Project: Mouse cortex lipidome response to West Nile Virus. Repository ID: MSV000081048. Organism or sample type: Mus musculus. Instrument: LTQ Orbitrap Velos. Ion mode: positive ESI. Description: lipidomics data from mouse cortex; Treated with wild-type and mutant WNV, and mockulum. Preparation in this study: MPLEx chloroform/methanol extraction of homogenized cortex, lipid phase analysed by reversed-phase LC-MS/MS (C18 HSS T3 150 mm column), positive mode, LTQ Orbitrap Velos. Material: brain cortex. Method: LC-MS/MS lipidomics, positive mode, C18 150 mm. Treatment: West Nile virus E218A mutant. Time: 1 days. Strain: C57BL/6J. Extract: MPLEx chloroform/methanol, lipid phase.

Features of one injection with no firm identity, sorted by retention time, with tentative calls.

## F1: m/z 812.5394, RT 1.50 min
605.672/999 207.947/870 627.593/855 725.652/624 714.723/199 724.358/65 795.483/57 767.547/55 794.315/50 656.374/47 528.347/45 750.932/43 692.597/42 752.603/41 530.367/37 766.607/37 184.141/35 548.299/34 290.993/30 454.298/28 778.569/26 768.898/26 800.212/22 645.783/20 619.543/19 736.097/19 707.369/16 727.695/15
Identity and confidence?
Best ion formula, uncertain: C44H79NO10P+.

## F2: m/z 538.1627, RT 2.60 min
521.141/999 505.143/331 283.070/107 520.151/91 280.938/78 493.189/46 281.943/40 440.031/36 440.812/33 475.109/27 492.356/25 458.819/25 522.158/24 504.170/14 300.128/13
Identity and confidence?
Best ion formula, uncertain: C29H30Cl2N3O3+.

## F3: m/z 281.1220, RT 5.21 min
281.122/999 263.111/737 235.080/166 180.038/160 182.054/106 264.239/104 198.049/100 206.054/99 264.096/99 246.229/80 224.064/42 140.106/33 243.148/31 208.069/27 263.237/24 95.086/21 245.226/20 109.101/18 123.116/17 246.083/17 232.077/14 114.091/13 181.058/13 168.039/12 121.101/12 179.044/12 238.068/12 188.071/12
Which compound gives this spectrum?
Losses from the precursor: H2O to 263.111, C2H6O to 235.080. Candidate ion formulas, none certain: C11H21O8+ (score 0.83, explains 32%); C10H18N4NaO4+ (score 0.08, explains 75%). The first would be C11H20O8 as [M+H]+. Under C11H21O8+: fragment formulas: 263.111 C11H19O7+, 235.080 C9H15O7+. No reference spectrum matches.

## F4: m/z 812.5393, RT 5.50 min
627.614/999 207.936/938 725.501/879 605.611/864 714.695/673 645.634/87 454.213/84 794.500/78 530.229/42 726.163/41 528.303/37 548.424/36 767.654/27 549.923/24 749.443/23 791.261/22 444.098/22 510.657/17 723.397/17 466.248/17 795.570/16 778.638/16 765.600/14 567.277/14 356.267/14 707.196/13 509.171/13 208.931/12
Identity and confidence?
Best ion formula, uncertain: C44H79NO10P+. Much of the strong signal is not assigned to this ion.

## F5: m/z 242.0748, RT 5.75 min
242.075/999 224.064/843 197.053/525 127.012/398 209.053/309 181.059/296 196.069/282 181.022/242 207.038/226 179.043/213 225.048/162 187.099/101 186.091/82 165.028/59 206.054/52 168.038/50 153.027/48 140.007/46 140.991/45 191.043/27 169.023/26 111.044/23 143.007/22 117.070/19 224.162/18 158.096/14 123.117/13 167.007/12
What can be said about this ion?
Losses from the precursor: H2O to 224.064, H2O + NH3 to 207.038, CH3NO to 197.053, CH2O2 to 196.069. No formula scored well. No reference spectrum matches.

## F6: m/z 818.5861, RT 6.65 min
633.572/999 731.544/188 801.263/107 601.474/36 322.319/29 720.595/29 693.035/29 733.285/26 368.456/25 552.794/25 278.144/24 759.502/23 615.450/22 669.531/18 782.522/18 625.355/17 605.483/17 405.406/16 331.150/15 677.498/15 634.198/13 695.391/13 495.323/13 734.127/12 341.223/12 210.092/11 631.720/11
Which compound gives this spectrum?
Best ion formula, uncertain: C44H85NO10P+.

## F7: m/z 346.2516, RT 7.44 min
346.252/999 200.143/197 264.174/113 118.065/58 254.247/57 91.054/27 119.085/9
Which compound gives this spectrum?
Candidate ion formulas, none certain: C25H32N+ (score 0.83, explains 84%). Under C25H32N+: fragment formulas: 264.174 C19H22N+, 200.143 C14H18N+, 119.085 C9H11+, 118.065 C8H8N+, 91.054 C7H7+. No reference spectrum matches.

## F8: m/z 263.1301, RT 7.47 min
263.131/999(precursor) 180.057/346(C10H11ClN+ (C5H9N lost)) 246.104/344(C15H17ClN+ (NH3 lost)) 206.073/188(C12H13ClN+ (C3H7N lost)) 170.096/64(C12H12N+ (C3H8ClN lost)) 246.184/58 124.112/39(C8H14N+) 109.101/27(C8H13+) 245.189/19 204.121/14 135.117/13 203.179/13 161.132/13 121.101/12 245.226/11 207.137/11 149.132/10 95.085/10 211.135/10 221.074/10 147.117/9 227.179/9 193.122/7 163.147/7 203.118/7 175.111/7 123.117/6 221.153/6
Best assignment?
Best ion formula, uncertain: C15H20ClN2+.

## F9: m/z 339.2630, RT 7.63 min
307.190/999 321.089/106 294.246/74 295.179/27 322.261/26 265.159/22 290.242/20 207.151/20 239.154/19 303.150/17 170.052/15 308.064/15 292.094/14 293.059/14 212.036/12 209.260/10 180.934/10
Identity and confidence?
Ion formula C19H35N2O3+; adduct and structure open. A better scan would help confirm this. Much of the strong signal is not assigned to this ion.

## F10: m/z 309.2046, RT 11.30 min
221.116/999(C13H17O3+ (C5H12O lost)) 253.142/850(C14H21O4+ (C4H8 lost)) 273.126/773 115.039/350(C5H7O3+) 161.059/269(C10H9O2+) 247.111/203 277.215/186 245.096/170 245.132/148 235.111/132 165.054/125(C9H9O3+) 291.138/110 193.122/102(C12H17O2+) 258.102/88 145.065/77(C10H9O+) 175.111/71(C12H15O+) 133.100/67(C10H13+) 121.101/64(C9H13+) 233.096/62 109.100/61(C8H13+) 292.232/56 128.953/54 277.179/54(C17H25O3+ (CH4O lost)) 147.080/49(C10H11O+) 197.079/48 217.099/47 291.228/47 203.106/43
What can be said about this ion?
Best ion formula, uncertain: C18H29O4+.

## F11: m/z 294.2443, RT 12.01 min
277.216/999(C18H29O2+ (NH3 lost)) 294.242/328(precursor) 170.117/289(C9H16NO2+) 259.205/287(C18H27O+ (H2O + NH3 lost)) 161.132/275(C12H17+) 151.111/268(C10H15O+) 179.143/258(C12H19O+) 196.169/200(C12H22NO+ (C6H10O lost)) 241.195/153(C18H25+ (2 H2O + NH3 lost)) 99.080/146(C6H11O+) 135.117/130(C10H15+) 107.085/126(C8H11+) 231.210/119(C17H27+ (CH5NO2 lost)) 163.111/100(C11H15O+) 152.107/100(C9H14NO+) 133.101/98(C10H13+) 249.221/95(C17H29O+ (CH3NO lost)) 121.101/94(C9H13+) 175.148/92(C13H19+) 147.117/90(C11H15+) 149.132/89(C11H17+) 95.085/88(C7H11+) 145.101/79(C11H13+) 93.070/76(C7H9+) 153.091/75(C9H13O2+) 125.096/73(C8H13O+) 276.232/64(C18H30NO+ (H2O lost)) 135.080/63(C9H11O+)
What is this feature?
Best ion formula, uncertain: C18H32NO2+.

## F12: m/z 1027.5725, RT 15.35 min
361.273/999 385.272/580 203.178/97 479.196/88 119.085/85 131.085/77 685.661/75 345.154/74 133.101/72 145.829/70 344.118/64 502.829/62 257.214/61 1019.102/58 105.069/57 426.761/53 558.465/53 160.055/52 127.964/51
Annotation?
Fragments with one fitting formula: 133.101 C10H13+, 131.085 C10H11+, 119.085 C9H11+, 105.069 C8H9+. No formula scored well. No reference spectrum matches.

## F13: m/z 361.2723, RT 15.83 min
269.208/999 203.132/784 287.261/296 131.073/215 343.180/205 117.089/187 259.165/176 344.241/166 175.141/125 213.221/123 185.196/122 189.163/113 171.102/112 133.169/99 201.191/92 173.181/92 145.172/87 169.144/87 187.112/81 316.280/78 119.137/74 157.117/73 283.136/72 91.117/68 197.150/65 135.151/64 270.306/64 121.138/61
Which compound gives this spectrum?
Best ion formula, uncertain: C23H37O3+.

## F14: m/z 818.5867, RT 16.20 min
633.606/999 720.553/110(C39H79NO8P+ (C5H6O2 lost)) 800.376/77 773.532/68(C42H78O10P+ (C2H7N lost)) 775.344/43 546.140/32 672.397/31 405.196/30 694.168/30 641.546/29 666.454/28 788.526/27 267.954/26 695.631/26 737.482/25 436.359/24 593.592/23 341.313/21 457.445/21 655.135/19 547.409/19 461.280/18 730.419/18 798.311/18 774.390/18 464.093/18 686.462/17 184.182/17
Which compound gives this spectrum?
Best ion formula, uncertain: C44H85NO10P+.

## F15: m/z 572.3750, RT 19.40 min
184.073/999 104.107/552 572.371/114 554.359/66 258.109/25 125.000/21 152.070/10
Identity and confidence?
Fragments with one fitting formula: 104.107 C5H14NO+. Candidate ion formulas, none certain: C28H55NNaO9+ (score 0.10, explains 89%). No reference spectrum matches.
